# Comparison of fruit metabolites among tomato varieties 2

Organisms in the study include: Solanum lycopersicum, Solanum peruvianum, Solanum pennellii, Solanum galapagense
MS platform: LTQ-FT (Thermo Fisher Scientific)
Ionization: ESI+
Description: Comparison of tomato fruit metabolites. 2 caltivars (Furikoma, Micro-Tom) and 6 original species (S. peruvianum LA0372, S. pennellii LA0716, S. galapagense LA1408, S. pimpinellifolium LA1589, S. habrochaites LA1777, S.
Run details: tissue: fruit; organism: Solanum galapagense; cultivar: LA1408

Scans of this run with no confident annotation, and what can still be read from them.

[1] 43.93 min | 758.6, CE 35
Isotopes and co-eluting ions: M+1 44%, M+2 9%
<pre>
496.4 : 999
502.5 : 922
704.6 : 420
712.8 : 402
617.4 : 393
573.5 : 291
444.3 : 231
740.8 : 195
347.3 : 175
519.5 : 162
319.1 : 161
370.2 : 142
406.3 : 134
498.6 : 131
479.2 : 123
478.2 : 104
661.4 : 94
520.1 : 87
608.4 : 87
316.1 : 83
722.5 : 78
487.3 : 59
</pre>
[M+H]+ of C42H80NO8P; a weak lead is CCCCCCCCC=CCCCCCCCC(=O)OCC(COP(=O)(O)OCCNC)OC(=O)CCCCCCCC=CCCCCCCCC or something close to it.

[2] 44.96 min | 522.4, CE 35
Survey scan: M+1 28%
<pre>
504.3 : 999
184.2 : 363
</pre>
Composition C26H53NO7P+; not identified further. A better scan would help confirm this.

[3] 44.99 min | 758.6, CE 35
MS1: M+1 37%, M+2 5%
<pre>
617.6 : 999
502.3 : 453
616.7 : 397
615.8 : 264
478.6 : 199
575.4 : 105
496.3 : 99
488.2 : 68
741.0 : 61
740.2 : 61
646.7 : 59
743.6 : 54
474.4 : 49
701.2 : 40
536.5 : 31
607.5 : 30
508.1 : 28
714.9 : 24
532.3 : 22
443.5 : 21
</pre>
Best ion formula, uncertain: C42H81NO8P+. A better scan would help confirm this.

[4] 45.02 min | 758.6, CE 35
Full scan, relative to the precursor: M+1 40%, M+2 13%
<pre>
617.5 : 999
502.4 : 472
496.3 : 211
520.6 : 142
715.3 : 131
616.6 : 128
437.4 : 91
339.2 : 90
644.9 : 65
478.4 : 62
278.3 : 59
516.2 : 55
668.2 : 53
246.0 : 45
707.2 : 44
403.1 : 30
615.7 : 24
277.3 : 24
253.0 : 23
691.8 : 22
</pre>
Best ion formula, uncertain: C42H81NO8P+. A better scan would help confirm this. Confidence 0.73.

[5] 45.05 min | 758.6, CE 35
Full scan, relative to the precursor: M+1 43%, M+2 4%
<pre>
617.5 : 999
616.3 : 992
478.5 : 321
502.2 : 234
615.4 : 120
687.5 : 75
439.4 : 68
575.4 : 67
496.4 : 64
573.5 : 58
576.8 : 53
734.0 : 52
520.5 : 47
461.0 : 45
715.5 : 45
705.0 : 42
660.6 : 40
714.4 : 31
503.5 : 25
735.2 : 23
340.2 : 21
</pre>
Best ion formula, uncertain: C42H81NO8P+. A better scan would help confirm this.

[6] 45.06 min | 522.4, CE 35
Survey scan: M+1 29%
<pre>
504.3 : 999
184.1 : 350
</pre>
Composition C26H53NO7P+; not identified further. A better scan would help confirm this. Confidence 0.90.

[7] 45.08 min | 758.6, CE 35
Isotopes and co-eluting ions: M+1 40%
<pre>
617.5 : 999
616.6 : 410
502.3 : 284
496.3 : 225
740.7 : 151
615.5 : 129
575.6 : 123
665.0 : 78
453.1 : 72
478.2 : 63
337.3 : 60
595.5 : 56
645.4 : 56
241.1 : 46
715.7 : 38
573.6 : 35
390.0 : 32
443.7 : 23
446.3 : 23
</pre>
Best ion formula, uncertain: C42H81NO8P+. A better scan would help confirm this. Confidence 0.73.

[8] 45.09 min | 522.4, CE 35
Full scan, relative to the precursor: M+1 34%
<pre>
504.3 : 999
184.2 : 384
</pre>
Composition C26H53NO7P+; not identified further. A better scan would help confirm this.

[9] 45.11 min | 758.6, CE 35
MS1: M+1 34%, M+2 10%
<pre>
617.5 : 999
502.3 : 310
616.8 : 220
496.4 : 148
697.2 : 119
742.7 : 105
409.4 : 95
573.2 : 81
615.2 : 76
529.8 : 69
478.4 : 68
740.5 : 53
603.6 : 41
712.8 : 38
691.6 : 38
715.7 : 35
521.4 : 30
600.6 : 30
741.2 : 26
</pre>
Best ion formula, uncertain: C42H81NO8P+. A better scan would help confirm this.

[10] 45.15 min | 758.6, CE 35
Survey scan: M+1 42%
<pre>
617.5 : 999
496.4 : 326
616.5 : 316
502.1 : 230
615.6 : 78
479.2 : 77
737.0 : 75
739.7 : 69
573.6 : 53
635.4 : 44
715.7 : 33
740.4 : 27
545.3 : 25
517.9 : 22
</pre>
Best ion formula, uncertain: C42H81NO8P+. A better scan would help confirm this. Confidence 0.73.

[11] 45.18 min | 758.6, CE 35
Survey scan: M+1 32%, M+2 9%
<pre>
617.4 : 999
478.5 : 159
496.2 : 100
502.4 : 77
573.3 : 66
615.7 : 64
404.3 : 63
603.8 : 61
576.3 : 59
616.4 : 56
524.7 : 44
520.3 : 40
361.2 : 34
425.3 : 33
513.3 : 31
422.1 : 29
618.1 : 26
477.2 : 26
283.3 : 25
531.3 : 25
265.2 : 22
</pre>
Best ion formula, uncertain: C42H81NO8P+. A better scan would help confirm this. Confidence 0.73.

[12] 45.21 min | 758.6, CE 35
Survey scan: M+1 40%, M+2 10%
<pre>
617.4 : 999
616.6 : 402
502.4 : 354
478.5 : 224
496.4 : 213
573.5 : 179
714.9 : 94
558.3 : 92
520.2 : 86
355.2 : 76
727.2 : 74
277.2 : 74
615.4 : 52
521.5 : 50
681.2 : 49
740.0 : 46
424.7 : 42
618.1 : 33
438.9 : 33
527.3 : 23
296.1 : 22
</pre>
Best ion formula, uncertain: C42H81NO8P+. A better scan would help confirm this. Confidence 0.73.

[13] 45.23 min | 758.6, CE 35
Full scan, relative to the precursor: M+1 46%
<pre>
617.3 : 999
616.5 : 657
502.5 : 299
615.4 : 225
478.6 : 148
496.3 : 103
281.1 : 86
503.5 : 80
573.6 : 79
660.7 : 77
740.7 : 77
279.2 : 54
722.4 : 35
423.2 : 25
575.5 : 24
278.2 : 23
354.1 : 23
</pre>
Best ion formula, uncertain: C42H81NO8P+. A better scan would help confirm this. Confidence 0.73.

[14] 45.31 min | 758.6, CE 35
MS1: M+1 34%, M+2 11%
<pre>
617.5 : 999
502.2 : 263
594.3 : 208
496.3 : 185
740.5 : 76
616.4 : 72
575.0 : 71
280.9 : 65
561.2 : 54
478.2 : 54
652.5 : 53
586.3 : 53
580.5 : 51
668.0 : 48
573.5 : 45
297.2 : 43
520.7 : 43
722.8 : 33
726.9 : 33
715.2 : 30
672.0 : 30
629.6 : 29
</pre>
Best ion formula, uncertain: C42H81NO8P+.

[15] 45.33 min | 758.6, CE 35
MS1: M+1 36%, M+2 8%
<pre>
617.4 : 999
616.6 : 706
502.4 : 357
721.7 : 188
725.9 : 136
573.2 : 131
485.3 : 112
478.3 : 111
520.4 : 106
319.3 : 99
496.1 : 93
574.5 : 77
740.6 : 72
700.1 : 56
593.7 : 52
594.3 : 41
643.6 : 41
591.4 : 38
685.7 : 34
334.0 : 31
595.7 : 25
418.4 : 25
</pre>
Best ion formula, uncertain: C42H81NO8P+. A better scan would help confirm this.
